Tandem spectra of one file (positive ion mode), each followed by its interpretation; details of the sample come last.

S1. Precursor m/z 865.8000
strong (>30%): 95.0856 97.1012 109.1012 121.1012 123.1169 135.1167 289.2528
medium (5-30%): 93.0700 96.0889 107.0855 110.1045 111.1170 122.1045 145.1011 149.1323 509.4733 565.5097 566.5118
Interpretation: Small ions: 149.1323 C11H17+, 145.1011 C11H13+, 135.1167 C10H15+, 123.1169 C9H15+, 121.1012 C9H13+, 111.1170 C8H15+, 109.1012 C8H13+, 107.0855 C8H11+, 97.1012 C7H13+, 95.0856 C7H11+, 93.0700 C7H9+. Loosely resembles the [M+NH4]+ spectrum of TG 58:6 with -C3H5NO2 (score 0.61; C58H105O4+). tR 4251 s.

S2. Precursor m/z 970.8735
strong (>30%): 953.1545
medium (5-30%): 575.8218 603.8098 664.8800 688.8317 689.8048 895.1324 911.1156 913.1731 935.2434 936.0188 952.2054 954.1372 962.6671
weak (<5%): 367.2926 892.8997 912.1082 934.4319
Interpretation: Ion formula probably C62H116NO6+. This scan alone may not settle the call. Some main peaks are unassigned, so the spectrum may be mixed. tR 4241 s.

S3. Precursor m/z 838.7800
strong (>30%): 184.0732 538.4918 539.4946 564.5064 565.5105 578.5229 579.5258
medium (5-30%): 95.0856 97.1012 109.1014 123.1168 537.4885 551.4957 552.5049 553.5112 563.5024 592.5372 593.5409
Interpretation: Small ions: 123.1168 C9H15+, 109.1014 C8H13+, 97.1012 C7H13+, 95.0856 C7H11+. tR 4246 s.

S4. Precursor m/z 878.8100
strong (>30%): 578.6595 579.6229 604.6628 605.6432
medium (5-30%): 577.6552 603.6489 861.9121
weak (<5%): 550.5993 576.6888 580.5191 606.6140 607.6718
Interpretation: Ion formula probably C55H106NO6+. What was isolated is the M+2 isotope of that ion. tR 4261 s.

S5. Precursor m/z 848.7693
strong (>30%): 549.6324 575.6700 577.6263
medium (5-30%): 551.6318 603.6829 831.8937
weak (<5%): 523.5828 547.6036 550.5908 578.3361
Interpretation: Ion formula probably C53H102NO6+. tR 4233 s.
Assigned peaks: 549.6324: C39H81+; 577.6263: C40H81O+; 603.6829: C43H87+

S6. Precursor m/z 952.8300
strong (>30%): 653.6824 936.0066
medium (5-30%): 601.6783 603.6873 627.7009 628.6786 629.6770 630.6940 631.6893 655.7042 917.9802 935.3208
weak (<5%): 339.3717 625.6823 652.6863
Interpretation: Ion formula probably C61H110NO6+. tR 4247 s.

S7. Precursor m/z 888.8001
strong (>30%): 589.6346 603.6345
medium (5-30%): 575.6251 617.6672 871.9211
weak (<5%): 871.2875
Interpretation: Composition C56H106NO6+; not identified further. This scan alone may not settle the call. tR 4243 s.

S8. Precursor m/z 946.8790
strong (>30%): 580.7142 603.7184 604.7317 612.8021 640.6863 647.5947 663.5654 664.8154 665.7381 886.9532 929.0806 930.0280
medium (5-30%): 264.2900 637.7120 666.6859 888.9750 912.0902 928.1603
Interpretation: Ion formula probably C60H116NO6+. tR 4264 s.

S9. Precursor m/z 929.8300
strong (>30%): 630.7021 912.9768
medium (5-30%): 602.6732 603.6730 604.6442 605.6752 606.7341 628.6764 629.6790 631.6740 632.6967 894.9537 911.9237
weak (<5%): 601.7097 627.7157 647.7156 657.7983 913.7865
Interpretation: Composition C58H109N2O6+; not identified further. Another ion of the same compound would help confirm this. tR 4243 s.

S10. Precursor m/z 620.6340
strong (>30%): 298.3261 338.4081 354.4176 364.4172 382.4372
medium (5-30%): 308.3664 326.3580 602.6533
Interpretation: Composition C41H82NO2+; not identified further. This scan alone may not settle the call. tR 4245 s.

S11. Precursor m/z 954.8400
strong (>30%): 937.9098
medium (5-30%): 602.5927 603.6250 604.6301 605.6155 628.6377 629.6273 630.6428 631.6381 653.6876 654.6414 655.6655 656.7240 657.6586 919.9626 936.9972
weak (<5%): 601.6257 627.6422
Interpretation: Ion formula probably C61H110NO6+. What was isolated is the M+2 isotope of that ion. tR 4253 s.

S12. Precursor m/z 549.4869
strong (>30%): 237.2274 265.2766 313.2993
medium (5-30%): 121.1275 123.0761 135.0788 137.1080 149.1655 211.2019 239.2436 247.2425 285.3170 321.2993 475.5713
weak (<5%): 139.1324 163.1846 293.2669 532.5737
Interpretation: Composition C35H65O4+; not identified further. This scan alone may not settle the call. tR 4234 s.

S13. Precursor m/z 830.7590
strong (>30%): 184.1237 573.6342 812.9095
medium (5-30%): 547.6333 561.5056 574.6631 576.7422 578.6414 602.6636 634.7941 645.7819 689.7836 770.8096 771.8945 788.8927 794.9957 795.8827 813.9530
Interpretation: Ion formula probably C53H100NO5+. tR 4255 s.

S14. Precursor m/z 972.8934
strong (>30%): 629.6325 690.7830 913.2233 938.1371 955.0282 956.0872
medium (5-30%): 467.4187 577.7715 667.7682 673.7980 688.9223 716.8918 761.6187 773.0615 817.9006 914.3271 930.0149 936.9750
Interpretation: Ion formula probably C62H118NO6+. tR 4267 s.

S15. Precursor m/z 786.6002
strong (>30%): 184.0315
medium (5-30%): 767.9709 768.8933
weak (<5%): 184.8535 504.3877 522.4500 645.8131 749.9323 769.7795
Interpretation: Ion formula probably C44H85NO8P+. This scan alone may not settle the call. (p = 0.72). tR 4248 s.

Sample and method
Species: Homo sapiens
Instrument: LTQ Orbitrap Velos
Extract: MPLEx chloroform/methanol, lipid phase
Method: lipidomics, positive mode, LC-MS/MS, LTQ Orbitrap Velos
Treatment: icMERS-CoV infection
Material: primary human airway epithelial cells
Time: 36 h
Study: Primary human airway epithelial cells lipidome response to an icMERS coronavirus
